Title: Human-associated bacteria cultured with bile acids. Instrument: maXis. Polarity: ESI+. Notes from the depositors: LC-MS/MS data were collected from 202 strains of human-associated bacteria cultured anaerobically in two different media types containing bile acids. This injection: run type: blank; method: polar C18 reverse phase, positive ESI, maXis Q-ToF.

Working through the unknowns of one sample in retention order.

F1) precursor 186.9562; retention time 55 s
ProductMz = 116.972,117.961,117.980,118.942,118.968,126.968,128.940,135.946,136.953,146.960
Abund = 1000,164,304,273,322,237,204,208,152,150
Likely inorganic or metal-containing ion.

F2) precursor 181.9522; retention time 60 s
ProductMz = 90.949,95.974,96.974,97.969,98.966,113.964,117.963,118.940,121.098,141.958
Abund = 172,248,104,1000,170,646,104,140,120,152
Likely inorganic or metal-containing ion.

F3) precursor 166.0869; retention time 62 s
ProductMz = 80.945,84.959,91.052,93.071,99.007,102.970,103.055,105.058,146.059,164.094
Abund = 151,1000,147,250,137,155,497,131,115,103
Ion formula probably C9H12NO2+. Much of the strong signal is not assigned to this ion.

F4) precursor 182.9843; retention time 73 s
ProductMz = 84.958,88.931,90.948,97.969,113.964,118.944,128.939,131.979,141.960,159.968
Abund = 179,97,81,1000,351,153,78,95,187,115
Likely inorganic or metal-containing ion.

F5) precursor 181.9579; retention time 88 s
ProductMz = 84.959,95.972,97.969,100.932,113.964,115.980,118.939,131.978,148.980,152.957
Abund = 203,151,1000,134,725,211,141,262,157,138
Likely inorganic or metal-containing ion.

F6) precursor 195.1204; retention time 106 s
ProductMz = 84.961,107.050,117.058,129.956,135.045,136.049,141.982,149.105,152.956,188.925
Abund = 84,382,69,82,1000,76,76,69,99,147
Ion formula probably C11H16NO2+. The selected precursor is its M+1 isotope peak.

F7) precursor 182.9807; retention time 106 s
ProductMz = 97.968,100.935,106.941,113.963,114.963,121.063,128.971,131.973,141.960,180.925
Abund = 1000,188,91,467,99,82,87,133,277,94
Likely inorganic or metal-containing ion.

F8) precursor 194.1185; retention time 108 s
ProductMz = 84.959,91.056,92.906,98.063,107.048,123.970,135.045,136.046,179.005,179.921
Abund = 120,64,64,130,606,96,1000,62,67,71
The ion is C11H16NO2+. A better scan would help confirm this.
Possible structures (probability): (4-carboxyphenyl)methyl-trimethylazanium, C[N+](C)(C)Cc1ccc(C(=O)O)cc1 as [M]+ (13%); 2-phenyl-2-(trimethylazaniumyl)acetate, C[N+](C)(C)C(C(=O)[O-])c1ccccc1 as [M+H]+ (3%); C[N+](C)(C)CC(=O)c1ccc(O)cc1 as [M]+ (in silico) (3%); none of these (81%)
Peaks: 135.045 C8H7O2+ (loss of C3H9N); 107.048 C7H7O+ (loss of C4H9NO)

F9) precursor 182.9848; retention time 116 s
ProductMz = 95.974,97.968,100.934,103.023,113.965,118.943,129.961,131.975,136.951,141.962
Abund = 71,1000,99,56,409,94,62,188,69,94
Likely inorganic or metal-containing ion.

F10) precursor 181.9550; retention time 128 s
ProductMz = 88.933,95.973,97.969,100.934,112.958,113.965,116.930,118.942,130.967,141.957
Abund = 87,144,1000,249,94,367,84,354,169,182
Likely inorganic or metal-containing ion.

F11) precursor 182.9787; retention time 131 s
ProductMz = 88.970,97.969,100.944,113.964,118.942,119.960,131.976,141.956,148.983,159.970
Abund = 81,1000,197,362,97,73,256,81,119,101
Likely inorganic or metal-containing ion.

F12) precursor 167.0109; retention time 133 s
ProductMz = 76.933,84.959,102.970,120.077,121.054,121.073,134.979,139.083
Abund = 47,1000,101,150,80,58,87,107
Likely inorganic or metal-containing ion.

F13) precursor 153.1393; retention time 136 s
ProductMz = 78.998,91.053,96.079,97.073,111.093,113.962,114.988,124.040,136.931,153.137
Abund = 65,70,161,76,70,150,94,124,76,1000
The ion is C9H17N2+. A better scan would help confirm this.

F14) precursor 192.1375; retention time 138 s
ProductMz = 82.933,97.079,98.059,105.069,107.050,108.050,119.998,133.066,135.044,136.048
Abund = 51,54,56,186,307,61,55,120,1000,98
The ion is C12H18NO+. A better scan would help confirm this. Much of the strong signal is not assigned to this ion.

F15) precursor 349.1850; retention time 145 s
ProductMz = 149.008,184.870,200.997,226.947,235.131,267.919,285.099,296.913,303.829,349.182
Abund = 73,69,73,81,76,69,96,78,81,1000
Ion formula probably C18H23F2N4O+. A better scan would help confirm this.
